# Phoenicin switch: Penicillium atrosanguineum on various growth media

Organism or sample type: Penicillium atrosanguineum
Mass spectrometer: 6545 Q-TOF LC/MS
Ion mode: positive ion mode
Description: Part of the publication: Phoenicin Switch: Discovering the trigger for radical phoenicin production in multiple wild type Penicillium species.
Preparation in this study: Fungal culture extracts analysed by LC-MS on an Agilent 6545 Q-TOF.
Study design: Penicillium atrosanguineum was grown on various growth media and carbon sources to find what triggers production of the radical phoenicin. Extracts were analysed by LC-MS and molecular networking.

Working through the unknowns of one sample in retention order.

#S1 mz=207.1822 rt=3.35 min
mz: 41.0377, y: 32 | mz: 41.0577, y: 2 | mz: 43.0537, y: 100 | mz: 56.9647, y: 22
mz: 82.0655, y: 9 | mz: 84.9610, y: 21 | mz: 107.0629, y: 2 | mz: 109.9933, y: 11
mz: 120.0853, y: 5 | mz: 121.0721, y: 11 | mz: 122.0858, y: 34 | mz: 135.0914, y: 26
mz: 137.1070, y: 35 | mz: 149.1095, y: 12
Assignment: By mass alone: 43.0537 C3H7+, 41.0377 C3H5+. No confident formula. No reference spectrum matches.

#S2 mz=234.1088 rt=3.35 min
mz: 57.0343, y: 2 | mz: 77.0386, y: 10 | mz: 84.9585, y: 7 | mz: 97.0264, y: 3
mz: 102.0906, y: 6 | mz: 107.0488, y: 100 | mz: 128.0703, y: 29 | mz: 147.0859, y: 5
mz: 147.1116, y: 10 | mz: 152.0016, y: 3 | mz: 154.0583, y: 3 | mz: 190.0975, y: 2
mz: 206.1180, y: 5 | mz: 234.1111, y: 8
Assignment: By mass alone: 147.1116 C6H15N2O2+, 77.0386 C6H5+. Ranked ion formulas (unconfirmed): C8H16N3O5+, score 0.12. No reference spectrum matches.

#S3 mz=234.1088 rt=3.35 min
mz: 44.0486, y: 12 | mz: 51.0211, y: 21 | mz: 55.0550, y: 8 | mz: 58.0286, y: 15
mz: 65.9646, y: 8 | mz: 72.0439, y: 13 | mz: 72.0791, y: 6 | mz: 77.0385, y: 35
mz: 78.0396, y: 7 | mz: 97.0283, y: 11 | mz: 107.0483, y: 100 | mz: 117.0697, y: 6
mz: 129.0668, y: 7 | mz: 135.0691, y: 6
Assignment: By mass alone: 77.0385 C6H5+, 72.0439 C3H6NO+, 58.0286 C2H4NO+, 44.0486 C2H6N+. No confident formula. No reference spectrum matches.

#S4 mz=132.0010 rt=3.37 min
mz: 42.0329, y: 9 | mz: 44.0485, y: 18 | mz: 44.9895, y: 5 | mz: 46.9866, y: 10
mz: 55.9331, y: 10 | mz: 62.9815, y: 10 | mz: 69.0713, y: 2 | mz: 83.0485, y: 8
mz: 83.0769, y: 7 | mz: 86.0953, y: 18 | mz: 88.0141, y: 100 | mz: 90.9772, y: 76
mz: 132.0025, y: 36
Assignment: Likely inorganic or metal-containing ion. A better scan would help confirm this.

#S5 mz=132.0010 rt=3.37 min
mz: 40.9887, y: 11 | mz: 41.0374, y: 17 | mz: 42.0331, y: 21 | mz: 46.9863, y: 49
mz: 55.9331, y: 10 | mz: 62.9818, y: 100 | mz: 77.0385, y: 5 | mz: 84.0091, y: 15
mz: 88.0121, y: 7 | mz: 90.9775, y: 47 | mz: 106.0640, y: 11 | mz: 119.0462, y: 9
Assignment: Likely inorganic or metal-containing ion.

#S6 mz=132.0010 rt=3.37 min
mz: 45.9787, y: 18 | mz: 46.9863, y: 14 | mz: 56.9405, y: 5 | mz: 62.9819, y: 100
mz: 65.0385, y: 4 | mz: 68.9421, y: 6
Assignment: Likely inorganic or metal-containing ion.

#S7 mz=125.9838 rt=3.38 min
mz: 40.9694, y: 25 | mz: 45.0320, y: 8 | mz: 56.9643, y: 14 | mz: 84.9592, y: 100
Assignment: Likely inorganic or metal-containing ion. A better scan would help confirm this.

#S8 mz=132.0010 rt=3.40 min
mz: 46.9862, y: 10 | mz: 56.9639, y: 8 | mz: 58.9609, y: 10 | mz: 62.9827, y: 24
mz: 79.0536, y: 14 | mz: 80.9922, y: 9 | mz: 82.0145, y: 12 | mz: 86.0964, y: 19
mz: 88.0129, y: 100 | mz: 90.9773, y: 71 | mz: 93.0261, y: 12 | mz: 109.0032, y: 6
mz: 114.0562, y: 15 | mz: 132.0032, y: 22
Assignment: Likely inorganic or metal-containing ion. A better scan would help confirm this.

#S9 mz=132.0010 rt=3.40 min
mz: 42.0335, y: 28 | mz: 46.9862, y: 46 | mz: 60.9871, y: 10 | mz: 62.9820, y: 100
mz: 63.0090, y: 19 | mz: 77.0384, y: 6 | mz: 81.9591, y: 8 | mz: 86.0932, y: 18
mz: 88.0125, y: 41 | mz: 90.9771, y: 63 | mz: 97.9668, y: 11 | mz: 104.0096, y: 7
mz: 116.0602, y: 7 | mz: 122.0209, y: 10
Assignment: Likely inorganic or metal-containing ion.

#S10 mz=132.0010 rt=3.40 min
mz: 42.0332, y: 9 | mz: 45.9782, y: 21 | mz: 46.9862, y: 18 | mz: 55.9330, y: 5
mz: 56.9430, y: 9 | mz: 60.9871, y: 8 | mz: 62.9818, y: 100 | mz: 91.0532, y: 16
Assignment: Likely inorganic or metal-containing ion.

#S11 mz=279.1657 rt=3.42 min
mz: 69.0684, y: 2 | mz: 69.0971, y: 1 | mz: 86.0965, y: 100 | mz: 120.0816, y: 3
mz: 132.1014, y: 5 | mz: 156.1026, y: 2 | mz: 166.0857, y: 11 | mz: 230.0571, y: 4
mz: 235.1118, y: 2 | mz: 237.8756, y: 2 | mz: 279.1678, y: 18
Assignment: By mass alone: 86.0965 C5H12N+. Often a marker: 86.0965 (leucine or isoleucine immonium); isomers are possible. Ranked ion formulas (unconfirmed): C10H23N4O5+, score 0.44. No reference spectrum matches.

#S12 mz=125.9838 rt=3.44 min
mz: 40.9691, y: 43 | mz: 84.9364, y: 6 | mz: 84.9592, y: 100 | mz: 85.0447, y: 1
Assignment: Likely inorganic or metal-containing ion.

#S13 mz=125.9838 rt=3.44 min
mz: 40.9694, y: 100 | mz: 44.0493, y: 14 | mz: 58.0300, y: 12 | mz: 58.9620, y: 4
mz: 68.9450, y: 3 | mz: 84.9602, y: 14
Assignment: Likely inorganic or metal-containing ion. A better scan would help confirm this.

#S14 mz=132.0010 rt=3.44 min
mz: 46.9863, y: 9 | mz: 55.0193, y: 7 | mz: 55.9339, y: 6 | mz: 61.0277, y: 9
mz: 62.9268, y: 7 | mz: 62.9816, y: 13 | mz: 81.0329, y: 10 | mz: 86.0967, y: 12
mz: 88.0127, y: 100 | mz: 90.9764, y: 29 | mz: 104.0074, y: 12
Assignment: Likely inorganic or metal-containing ion. A better scan would help confirm this.

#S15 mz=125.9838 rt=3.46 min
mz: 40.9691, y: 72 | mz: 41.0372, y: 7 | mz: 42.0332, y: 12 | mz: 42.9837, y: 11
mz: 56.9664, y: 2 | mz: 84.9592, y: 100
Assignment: Likely inorganic or metal-containing ion.

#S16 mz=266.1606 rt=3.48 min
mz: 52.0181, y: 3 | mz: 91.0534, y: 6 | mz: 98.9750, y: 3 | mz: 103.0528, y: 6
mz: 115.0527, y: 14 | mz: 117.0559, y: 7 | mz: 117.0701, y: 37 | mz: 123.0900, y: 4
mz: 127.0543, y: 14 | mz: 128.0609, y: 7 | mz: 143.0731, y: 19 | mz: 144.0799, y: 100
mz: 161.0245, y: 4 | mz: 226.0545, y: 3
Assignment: By mass alone: 144.0799 C10H10N+, 91.0534 C7H7+. No confident formula. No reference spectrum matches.

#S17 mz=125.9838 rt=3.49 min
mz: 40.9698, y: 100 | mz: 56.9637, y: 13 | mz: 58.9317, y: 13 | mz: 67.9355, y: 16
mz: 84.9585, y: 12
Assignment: Likely inorganic or metal-containing ion.

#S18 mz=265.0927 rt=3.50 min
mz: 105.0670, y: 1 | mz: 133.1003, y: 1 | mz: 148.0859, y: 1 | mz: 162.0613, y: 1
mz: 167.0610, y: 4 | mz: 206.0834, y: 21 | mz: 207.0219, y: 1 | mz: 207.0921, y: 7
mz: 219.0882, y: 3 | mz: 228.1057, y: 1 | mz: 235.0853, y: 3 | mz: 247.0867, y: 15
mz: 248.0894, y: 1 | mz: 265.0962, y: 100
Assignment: Reads as calcium adduct ion (CaC13H21OS+).

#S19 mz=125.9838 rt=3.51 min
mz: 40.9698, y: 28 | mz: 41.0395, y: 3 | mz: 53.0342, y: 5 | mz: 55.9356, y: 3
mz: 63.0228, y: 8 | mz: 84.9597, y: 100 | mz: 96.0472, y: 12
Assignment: Likely inorganic or metal-containing ion.

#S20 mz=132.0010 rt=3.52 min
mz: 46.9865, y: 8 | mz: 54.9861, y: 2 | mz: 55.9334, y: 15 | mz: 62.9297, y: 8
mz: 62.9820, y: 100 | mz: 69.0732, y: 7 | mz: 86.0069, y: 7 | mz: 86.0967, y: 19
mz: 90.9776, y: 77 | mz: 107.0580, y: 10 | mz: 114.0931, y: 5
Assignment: Likely inorganic or metal-containing ion.

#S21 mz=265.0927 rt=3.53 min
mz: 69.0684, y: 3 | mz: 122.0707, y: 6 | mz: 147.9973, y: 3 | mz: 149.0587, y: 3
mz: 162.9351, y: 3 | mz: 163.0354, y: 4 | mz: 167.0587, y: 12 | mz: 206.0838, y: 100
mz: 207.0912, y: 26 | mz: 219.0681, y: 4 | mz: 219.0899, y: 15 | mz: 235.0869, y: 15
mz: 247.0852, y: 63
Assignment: Reads as calcium adduct ion (CaC13H21OS+).

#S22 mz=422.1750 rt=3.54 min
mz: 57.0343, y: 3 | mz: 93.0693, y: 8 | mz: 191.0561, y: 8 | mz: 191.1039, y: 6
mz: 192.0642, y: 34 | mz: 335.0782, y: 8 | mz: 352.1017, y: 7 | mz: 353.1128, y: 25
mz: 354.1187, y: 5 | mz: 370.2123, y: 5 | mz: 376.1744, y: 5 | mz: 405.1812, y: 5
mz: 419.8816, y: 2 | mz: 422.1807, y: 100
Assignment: By mass alone: 93.0693 C7H9+, 57.0343 C3H5O+. No confident formula. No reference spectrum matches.

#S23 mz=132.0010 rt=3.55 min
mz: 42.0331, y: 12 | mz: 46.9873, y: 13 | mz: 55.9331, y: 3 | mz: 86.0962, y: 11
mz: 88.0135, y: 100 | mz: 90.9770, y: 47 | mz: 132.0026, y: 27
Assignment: Likely inorganic or metal-containing ion. A better scan would help confirm this.

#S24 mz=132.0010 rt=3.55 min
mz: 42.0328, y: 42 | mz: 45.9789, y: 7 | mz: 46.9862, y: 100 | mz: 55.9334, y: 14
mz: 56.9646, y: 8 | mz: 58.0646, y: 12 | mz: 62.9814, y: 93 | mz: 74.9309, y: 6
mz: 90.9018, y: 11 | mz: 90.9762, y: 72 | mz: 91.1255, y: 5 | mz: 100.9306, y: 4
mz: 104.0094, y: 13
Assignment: Likely inorganic or metal-containing ion.

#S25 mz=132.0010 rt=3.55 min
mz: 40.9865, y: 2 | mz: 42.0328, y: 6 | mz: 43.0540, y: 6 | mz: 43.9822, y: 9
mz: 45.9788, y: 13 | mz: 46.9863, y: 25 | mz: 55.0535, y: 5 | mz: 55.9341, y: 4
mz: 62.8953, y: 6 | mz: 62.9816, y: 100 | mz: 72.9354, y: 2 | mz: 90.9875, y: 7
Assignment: Likely inorganic or metal-containing ion.

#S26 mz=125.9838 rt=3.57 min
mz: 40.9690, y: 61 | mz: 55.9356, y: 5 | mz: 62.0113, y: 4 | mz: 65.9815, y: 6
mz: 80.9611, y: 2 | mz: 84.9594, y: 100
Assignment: Likely inorganic or metal-containing ion.

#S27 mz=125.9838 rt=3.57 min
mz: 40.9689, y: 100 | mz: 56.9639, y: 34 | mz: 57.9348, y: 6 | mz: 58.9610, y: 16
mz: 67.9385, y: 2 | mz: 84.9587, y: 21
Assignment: Likely inorganic or metal-containing ion. A better scan would help confirm this.

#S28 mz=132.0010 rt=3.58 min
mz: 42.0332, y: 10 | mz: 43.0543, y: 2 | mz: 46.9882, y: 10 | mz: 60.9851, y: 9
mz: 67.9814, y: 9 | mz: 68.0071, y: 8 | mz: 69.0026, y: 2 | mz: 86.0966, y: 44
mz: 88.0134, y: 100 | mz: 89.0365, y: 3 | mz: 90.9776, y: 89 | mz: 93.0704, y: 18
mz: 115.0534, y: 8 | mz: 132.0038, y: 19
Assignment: Likely inorganic or metal-containing ion. A better scan would help confirm this.

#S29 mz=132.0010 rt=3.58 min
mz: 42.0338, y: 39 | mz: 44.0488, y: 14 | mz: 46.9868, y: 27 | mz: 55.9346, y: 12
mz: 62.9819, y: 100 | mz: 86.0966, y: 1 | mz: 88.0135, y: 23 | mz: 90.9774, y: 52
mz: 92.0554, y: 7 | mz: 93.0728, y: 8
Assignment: Likely inorganic or metal-containing ion.
